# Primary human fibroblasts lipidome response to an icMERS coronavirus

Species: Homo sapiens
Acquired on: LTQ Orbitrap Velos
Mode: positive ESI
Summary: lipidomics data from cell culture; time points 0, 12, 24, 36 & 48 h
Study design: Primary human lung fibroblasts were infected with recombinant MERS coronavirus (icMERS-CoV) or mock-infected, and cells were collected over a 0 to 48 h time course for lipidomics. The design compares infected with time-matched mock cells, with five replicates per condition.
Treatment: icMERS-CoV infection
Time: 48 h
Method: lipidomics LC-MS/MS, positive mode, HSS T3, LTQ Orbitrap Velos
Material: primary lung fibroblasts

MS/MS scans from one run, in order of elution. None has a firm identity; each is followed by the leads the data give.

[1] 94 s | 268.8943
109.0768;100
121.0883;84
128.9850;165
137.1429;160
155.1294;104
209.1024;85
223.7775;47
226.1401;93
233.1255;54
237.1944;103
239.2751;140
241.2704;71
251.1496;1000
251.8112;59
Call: Formula: undetermined. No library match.

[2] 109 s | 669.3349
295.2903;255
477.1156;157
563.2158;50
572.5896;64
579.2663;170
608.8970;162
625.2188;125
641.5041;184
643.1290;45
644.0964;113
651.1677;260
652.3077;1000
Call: Neutral losses: NH3 to 652.3077. Tentative formulas, best first: C31H49N4O12+, score 0.26. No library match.

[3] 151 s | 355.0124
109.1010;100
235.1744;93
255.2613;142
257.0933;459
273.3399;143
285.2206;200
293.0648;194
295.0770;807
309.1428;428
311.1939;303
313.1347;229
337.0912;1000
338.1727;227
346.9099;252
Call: Fragments with one fitting formula: 109.1010 C8H13+. Formula: undetermined. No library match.

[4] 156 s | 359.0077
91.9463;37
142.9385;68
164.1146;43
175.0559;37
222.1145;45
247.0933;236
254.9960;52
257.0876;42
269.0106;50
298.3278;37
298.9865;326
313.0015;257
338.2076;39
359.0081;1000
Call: Neutral losses: CH2O2 to 313.0015, C2H4O2 to 298.9865. Formula: undetermined. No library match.

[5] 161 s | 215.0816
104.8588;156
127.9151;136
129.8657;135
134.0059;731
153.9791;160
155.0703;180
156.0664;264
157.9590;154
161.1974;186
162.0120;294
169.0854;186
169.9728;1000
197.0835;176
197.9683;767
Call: Fragments with one fitting formula: 156.0664 C7H10NO3+. Formula: undetermined. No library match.

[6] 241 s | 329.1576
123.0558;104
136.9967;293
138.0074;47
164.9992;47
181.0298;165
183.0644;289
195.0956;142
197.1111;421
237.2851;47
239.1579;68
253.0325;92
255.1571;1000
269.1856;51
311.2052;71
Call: Neutral losses: C2H2O3 to 255.1571. Fragments with one fitting formula: 123.0558 C6H7N2O+. Formula: undetermined. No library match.

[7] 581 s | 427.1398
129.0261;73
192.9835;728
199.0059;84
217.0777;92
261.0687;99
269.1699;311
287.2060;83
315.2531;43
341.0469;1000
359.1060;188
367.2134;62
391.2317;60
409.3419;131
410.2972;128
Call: Tentative composition C23H23O8+. A better scan would help confirm this. Some main peaks are unassigned, so the spectrum may be mixed.

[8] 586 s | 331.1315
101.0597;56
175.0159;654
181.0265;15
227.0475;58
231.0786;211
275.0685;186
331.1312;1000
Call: Tentative composition C15H24O6P+.
Fragment ions: m/z 331.1312 C15H24O6P+ precursor; m/z 275.0685 C11H16O6P+ loss of C4H8; m/z 231.0786 C10H16O4P+; m/z 227.0475 C10H12O4P+; m/z 175.0159 C6H8O4P+; m/z 101.0597 C5H9O2+
Ranked candidates for C15H23O6P [M+H]+: CCCCOP(=O)(OCC1(CO)COC1)Oc1ccccc1 (in silico): 0.15; not listed: 0.85

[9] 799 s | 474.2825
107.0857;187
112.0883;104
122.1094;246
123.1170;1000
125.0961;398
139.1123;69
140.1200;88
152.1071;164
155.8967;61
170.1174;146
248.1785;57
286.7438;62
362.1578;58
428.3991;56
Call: Fragments with one fitting formula: 152.1071 C9H14NO+, 139.1123 C9H15O+, 125.0961 C8H13O+, 123.1170 C9H15+, 107.0857 C8H11+. Formula: undetermined. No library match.

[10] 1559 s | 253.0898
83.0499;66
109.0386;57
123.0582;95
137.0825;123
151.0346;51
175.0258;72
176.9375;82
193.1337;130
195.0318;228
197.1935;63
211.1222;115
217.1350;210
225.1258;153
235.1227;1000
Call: Fragments with one fitting formula: 137.0825 C6H9N4+, 83.0499 C5H7O+. Formula: undetermined. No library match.

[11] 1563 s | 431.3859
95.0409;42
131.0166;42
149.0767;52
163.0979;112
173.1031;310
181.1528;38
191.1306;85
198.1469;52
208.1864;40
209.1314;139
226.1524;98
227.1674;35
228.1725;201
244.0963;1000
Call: Fragments with one fitting formula: 173.1031 C6H13N4O2+, 163.0979 C8H11N4+. Formula: undetermined. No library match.

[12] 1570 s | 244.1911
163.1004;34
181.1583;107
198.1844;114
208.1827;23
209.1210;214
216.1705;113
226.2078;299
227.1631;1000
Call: Tentative composition C13H26NO3+. A better scan would help confirm this.

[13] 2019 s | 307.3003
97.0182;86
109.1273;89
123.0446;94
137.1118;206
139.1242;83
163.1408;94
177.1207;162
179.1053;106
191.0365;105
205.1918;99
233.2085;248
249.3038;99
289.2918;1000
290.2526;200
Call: Composition C21H39O+; not identified further. A better scan would help confirm this. Some main peaks are unassigned, so the spectrum may be mixed.

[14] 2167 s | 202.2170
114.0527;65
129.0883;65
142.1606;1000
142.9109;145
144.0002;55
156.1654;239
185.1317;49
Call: Tentative composition C12H28NO+. Some main peaks are unassigned, so the spectrum may be mixed.

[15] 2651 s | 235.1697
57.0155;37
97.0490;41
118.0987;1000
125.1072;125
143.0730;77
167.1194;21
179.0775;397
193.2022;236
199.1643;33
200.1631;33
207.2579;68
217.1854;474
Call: Tentative composition C15H23O2+. Some main peaks are unassigned, so the spectrum may be mixed.
